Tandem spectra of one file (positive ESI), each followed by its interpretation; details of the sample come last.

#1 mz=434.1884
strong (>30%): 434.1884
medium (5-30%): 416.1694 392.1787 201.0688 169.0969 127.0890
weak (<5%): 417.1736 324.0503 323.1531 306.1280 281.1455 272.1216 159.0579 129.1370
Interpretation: Losses from the precursor: C2H2O to 392.1787. Low-mass fragments fit 169.0969 C8H13N2O2+. No confident formula. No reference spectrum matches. Retention time: 0.7 min.

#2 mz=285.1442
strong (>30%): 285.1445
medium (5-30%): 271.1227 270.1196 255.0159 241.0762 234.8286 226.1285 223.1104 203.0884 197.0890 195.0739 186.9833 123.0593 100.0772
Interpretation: Best ion formula, uncertain: C13H21N2O5+. A better scan would help confirm this. Retention time: 0.7 min.

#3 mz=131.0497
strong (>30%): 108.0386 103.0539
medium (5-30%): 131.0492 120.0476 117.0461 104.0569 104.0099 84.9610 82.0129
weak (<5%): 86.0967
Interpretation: The ion is C9H7O+. A better scan would help confirm this. Retention time: 0.7 min.
Peaks: 131.0492: C9H7O+ precursor | 103.0539: C8H7+ (CO lost)
Chance of each structure for C9H8O2 [M+H-H2O]+: Cinnamic acid, O=C(O)C=Cc1ccccc1, p=30% | something else, p=70%

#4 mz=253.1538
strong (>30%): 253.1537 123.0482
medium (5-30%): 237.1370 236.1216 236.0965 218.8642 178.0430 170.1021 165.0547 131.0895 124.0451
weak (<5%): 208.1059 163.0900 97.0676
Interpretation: No confident formula. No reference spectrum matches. Retention time: 0.7 min.

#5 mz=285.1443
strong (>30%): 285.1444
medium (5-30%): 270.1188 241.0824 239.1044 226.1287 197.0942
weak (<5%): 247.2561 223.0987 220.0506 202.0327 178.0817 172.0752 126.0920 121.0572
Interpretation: Ion C13H21N2O5+, likely [M+H]+ of C13H20N2O5; structure open. Retention time: 0.7 min.

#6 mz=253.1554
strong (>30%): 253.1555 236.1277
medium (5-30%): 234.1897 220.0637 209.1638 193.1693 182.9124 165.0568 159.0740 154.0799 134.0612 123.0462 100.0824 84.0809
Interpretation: Losses from the precursor: NH3 to 236.1277. Low-mass fragments fit 84.0809 C5H10N+. No confident formula. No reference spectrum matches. Retention time: 0.7 min.

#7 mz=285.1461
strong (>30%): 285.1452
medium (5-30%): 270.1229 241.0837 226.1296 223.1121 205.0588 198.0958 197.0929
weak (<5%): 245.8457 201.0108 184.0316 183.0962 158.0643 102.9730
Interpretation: Best ion formula, uncertain: C16H22NaO3+. Retention time: 0.7 min.

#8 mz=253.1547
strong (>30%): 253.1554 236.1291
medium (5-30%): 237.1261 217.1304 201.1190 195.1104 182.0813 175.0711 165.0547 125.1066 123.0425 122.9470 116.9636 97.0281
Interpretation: Best ion formula, uncertain: C13H21N2O3+. Retention time: 0.7 min.

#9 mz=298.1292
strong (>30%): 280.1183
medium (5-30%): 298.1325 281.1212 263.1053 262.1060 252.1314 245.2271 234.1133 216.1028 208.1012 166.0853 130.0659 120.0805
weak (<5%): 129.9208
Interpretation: Ion C14H20NO6+, likely [M+H]+ of C14H19NO6; structure open. Class: Carboxylic acids and derivatives. A better scan would help confirm this. Retention time: 0.8 min.
Peaks: 280.1183: C14H18NO5+ (H2O lost) | 262.1060: C14H16NO4+ (2 H2O lost) | 166.0853: C9H12NO2+ | 120.0805: C8H10N+
Chance of each structure for C14H19NO6 [M+H]+: O=C(O)C(Cc1ccccc1)NCC1(O)OCC(O)C1O, p=20% | O=C(O)C(Cc1ccccc1)NCC(=O)C(O)C(O)CO, p=9% | something else, p=71%

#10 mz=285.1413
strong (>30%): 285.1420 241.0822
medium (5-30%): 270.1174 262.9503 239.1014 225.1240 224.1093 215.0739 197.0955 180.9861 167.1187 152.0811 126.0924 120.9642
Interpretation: Low-mass fragments fit 152.0811 C7H10N3O+. No confident formula. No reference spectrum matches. Retention time: 0.8 min.

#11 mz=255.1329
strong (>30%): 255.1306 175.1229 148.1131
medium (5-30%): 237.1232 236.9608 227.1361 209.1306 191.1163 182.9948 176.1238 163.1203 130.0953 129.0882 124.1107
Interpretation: Likely pyrraline, NC(CCCCn1c(C=O)ccc1CO)C(=O)O (C12H18N2O4, [M+H]+). Retention time: 1.2 min.

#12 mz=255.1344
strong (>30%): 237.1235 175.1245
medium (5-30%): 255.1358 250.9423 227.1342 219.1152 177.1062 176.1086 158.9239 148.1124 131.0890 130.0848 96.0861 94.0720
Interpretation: Best ion formula, uncertain: C12H19N2O4+. Retention time: 1.2 min.

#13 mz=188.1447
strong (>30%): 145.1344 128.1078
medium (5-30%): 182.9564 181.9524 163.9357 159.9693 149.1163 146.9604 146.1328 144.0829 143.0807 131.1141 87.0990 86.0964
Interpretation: Losses from the precursor: C2H2O to 146.1328. Low-mass fragments fit 86.0964 C5H12N+. No confident formula. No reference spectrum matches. Retention time: 1.3 min.

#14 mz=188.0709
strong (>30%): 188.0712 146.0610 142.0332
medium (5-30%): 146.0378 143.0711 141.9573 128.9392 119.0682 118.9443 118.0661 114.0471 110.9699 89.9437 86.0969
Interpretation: Best ion formula, uncertain: C11H10NO2+. A better scan would help confirm this. Retention time: 1.5 min.

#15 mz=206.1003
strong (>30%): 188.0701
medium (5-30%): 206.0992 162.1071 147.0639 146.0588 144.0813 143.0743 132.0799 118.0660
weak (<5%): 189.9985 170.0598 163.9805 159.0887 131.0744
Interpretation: Low-mass fragments fit 144.0813 C10H10N+, 132.0799 C9H10N+. No confident formula. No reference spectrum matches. Retention time: 1.5 min.

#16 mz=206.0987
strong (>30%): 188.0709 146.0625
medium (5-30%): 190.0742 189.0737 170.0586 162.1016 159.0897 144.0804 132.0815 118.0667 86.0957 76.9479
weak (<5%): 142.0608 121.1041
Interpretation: Low-mass fragments fit 144.0804 C10H10N+. No confident formula. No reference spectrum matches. Retention time: 1.6 min.

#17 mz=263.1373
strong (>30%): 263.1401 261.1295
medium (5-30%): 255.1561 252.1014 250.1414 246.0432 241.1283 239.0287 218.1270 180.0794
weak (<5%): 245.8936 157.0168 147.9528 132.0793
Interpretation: Best ion formula, uncertain: C12H20N2NaO3+. Another ion of the same compound would help confirm this. Retention time: 1.8 min.

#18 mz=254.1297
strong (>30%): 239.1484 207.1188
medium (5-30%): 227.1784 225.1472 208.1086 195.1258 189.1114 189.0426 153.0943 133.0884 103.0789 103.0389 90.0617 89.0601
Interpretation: No confident formula. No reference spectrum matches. Retention time: 1.8 min.

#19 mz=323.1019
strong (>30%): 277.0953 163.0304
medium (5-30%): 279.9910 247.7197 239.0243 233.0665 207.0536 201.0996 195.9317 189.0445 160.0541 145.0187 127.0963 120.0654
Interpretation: Best ion formula, uncertain: C18H15N2O4+. A better scan would help confirm this. Retention time: 1.8 min.

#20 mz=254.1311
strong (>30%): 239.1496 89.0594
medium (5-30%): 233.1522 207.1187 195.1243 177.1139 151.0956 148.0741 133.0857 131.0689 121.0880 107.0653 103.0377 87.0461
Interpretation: No confident formula. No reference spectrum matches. Retention time: 1.8 min.

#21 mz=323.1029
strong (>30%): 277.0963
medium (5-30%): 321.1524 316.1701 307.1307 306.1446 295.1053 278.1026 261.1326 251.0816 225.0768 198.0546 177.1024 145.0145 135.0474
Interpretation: Best ion formula, uncertain: C18H15N2O4+. Retention time: 1.8 min.
Peaks: 277.0963: C17H13N2O2+ (CH2O2 lost) | 251.0816: C15H11N2O2+ (C3H4O2 lost) | 198.0546: C12H8NO2+

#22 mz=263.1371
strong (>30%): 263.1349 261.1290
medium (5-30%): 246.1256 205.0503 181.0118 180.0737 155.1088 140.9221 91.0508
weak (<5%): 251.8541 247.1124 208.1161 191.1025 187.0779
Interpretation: Best ion formula, uncertain: C12H20N2NaO3+. Another ion of the same compound would help confirm this. Retention time: 1.8 min.

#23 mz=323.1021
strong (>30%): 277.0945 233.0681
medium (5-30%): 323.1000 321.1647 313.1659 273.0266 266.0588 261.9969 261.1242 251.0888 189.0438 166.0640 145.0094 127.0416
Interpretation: Best ion formula, uncertain: C18H15N2O4+. A better scan would help confirm this. Retention time: 1.9 min.

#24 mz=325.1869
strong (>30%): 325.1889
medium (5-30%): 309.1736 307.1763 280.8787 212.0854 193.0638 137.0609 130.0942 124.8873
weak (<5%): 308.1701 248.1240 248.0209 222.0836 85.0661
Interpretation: Losses from the precursor: H2O to 307.1763. No confident formula. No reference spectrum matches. Retention time: 2.0 min.

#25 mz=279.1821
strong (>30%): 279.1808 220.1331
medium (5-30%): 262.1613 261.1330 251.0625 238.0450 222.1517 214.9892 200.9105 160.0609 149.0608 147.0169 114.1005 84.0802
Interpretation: Low-mass fragments fit 84.0802 C5H10N+. No confident formula. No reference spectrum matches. Retention time: 2.0 min.

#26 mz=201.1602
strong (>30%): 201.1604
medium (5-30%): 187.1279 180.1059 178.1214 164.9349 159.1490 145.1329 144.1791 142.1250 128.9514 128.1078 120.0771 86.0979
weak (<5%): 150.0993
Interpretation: Ion C10H21N2O2+, likely [M+H]+ of C10H20N2O2; structure open. Retention time: 2.0 min.

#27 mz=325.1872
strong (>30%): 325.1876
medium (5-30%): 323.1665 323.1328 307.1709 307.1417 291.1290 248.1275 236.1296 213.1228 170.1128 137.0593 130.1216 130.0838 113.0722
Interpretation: Best ion formula, uncertain: C15H25N4O4+. Another ion of the same compound would help confirm this. Retention time: 2.0 min.

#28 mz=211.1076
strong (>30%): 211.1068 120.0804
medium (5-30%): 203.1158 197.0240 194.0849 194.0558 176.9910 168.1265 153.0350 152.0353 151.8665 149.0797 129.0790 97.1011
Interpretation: Best ion formula, uncertain: C10H15N2O3+. Retention time: 2.0 min.

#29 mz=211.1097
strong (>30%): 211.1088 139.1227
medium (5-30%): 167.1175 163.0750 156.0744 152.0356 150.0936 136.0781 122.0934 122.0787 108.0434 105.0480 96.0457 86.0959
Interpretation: Losses from the precursor: C3H9N to 152.0356, C2H5NO2 to 136.0781. Low-mass fragments fit 86.0959 C5H12N+. No confident formula. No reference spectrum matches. Retention time: 2.0 min.

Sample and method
Organism: Homo sapiens
Acquired on: maXis impact HD
Material: stool (fecal swab)
Method: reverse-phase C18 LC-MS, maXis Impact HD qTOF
Extract: 90% ethanol-water
Study: American Gut Phase 1 - Metabolomics
